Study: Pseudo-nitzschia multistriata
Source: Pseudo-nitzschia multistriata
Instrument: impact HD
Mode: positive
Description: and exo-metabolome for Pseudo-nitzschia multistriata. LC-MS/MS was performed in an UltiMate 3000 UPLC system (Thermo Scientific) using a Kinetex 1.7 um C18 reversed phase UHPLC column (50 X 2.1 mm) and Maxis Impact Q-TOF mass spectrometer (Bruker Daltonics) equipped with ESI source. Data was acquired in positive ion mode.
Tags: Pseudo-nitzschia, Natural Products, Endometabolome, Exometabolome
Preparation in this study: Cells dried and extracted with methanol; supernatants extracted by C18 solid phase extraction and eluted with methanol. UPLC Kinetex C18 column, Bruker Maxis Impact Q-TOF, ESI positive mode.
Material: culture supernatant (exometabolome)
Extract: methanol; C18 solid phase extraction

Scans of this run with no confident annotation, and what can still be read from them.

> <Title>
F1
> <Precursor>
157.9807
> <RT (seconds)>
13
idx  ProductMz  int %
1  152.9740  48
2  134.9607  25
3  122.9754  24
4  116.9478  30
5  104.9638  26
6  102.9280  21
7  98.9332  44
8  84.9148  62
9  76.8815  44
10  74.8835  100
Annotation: Likely inorganic or metal-containing ion.

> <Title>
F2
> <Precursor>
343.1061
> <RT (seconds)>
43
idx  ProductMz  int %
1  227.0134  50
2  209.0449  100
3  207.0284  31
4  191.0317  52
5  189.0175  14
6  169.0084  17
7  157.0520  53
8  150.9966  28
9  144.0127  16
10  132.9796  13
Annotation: Likely metal adduct ion.

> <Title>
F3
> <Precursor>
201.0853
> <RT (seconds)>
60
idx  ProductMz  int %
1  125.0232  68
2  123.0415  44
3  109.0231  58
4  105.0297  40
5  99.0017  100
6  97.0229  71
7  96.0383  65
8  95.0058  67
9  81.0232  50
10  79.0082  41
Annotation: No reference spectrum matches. No formula scored well. By mass alone: 125.0232 C6H5O3+.

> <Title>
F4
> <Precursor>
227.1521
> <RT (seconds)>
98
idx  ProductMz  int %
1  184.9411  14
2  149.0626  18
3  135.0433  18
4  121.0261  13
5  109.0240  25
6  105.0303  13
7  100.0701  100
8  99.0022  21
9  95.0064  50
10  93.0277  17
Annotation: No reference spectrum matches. No formula scored well.

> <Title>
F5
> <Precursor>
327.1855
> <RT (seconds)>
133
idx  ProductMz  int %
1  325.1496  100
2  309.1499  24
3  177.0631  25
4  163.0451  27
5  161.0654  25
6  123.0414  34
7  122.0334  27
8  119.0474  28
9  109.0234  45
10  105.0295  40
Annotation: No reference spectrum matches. No formula scored well.

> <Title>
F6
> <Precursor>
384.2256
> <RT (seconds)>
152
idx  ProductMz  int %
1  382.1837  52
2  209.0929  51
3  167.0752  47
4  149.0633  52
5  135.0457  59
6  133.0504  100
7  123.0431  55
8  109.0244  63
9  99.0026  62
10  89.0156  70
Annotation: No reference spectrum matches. No formula scored well.

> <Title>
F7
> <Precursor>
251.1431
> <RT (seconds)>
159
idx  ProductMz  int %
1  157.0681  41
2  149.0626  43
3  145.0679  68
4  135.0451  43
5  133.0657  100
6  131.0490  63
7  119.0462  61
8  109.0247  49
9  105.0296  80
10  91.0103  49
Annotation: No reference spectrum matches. No formula scored well.

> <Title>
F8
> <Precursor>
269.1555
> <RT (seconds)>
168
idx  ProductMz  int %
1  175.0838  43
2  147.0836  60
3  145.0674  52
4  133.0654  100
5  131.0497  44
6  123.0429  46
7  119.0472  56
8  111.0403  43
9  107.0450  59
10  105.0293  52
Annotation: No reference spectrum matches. No formula scored well.

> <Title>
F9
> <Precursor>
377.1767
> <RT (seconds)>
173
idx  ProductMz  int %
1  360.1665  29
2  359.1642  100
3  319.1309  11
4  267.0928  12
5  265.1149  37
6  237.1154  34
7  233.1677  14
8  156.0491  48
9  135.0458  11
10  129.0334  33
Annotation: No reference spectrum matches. No formula scored well. Mass differences fit H2O to 359.1642.

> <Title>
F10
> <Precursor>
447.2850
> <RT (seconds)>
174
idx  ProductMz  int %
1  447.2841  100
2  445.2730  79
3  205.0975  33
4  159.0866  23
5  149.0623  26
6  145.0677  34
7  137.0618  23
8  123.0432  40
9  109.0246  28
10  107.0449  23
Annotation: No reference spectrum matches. No formula scored well.

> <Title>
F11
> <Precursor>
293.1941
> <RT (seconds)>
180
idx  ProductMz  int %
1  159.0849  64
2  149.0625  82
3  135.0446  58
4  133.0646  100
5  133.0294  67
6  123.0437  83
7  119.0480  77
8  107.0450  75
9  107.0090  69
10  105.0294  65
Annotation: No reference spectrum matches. No formula scored well.

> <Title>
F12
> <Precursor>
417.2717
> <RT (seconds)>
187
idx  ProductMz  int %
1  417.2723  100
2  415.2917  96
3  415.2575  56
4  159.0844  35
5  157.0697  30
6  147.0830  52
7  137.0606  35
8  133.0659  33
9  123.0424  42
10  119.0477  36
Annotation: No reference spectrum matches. No formula scored well.

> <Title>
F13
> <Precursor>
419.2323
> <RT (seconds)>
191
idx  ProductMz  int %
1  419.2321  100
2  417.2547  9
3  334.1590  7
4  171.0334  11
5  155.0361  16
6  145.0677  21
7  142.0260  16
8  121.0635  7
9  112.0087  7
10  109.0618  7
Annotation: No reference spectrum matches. No formula scored well.

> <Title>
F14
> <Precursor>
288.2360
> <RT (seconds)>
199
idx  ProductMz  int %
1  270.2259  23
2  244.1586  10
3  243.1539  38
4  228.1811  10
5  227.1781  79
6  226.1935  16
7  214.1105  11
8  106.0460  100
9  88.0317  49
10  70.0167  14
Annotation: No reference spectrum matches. No formula scored well. Mass differences fit H2O to 270.2259.

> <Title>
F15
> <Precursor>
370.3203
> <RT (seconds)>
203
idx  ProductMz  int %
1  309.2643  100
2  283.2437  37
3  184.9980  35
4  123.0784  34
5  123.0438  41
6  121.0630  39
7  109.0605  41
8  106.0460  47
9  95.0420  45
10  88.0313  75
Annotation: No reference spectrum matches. No formula scored well. By mass alone: 123.0438 C7H7O2+.
